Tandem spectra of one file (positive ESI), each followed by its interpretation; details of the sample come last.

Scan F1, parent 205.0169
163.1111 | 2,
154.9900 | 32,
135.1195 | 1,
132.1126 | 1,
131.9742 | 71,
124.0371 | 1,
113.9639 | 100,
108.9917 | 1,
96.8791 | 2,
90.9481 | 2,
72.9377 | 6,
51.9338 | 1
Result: Likely inorganic or metal-containing ion. (p = 0.80). It comes off at 805 s.

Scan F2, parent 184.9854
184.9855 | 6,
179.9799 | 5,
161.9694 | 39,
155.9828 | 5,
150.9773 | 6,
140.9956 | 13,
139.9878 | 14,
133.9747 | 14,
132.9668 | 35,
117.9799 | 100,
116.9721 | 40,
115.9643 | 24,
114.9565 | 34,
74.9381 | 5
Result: Likely inorganic or metal-containing ion. (p = 0.80). It comes off at 797 s.

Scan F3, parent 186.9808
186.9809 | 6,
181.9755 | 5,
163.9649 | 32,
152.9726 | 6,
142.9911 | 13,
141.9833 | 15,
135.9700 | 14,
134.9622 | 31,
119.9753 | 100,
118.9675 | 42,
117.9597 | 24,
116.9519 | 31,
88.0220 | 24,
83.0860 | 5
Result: Likely inorganic or metal-containing ion. (p = 0.80). It comes off at 801 s.

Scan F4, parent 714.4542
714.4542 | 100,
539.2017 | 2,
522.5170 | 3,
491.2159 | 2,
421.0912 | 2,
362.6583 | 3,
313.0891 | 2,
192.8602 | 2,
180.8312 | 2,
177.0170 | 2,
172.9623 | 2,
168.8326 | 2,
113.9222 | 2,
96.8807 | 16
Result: Tentative composition C36H69KNO10+. This ion alone may not settle the call. It comes off at 811 s.

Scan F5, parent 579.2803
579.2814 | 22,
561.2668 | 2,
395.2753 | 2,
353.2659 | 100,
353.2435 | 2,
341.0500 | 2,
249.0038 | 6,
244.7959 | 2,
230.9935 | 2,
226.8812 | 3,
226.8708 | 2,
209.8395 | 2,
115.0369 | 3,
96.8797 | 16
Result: Tentatively the lipid SQMG 16:0 (C25H48O11S, [M+Na]+). This scan alone may not settle the call. (p = 0.53). It comes off at 816 s.
Assigned peaks: 579.2814: precursor; 353.2659: C19H38NaO4+

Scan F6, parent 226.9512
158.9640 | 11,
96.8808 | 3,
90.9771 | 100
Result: Likely salt cluster ion: C3H3O6Na4+. This scan alone may not settle the call. (p = 0.95). It comes off at 815 s.

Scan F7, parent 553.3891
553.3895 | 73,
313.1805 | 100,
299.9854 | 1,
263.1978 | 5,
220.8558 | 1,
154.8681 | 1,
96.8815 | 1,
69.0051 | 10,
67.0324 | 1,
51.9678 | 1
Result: Likely CCCCCCCCCCCCOC(=O)CCSCCC(=O)OCCCCCCC(O)CCCCC or a close isomer (C30H58O5S, [M+Na]+). This ion alone may not settle the call. (p = 0.81). It comes off at 809 s.
Assigned peaks: 553.3895: precursor; 313.1805: C15H30NaO3S+; 263.1978: C15H28NaO2+

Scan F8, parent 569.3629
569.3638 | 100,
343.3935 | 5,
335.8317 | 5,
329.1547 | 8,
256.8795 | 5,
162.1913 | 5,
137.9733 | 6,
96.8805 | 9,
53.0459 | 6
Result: Tentative composition C30H58KO5S+. This ion alone may not settle the call. It comes off at 801 s.

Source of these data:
Source given for the study: environmental samples
Sample: extract: PPL solid-phase extraction; method: laboratory 9; material: algae extract
Study: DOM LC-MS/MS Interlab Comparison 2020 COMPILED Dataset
